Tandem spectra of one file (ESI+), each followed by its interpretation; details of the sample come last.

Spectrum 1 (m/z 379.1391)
213.090[17]
227.106[15] (C15H15O2+ (C4H8O6 lost))
273.113[20] (C16H17O4+ (C3H6O4 lost))
301.110[17]
319.122[15]
333.137[17]
347.120[23]
347.160[29]
361.131[28]
379.141[100] (precursor)
Tentative composition C19H23O8+. Retention time: 288 s.

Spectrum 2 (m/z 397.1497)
217.086[23] (C13H13O3+ (C6H12O6 lost))
273.113[23] (C16H17O4+ (C3H8O5 lost))
301.108[22] (C17H17O5+ (C2H8O4 lost))
319.120[28]
333.137[18]
337.138[18]
347.115[20]
365.134[31]
379.142[30]
397.149[100] (precursor)
Ion C19H25O9+, likely [M+H]+ of C19H24O9; structure open. Retention time: 290 s.

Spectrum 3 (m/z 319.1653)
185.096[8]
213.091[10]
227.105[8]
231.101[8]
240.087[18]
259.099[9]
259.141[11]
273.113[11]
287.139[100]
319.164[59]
Formula candidates: C17H23N2O4+, score 0.37. Losses from the precursor: CH4O to 287.139. Retention time: 290 s.

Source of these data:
Source given for the study: dissolved organic matter
MS platform: Q Exactive Plus
Preparation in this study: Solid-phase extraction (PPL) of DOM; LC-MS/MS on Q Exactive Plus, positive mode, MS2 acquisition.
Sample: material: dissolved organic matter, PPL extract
Data set: NIOZ data for DOM interlaboratory study
Accession: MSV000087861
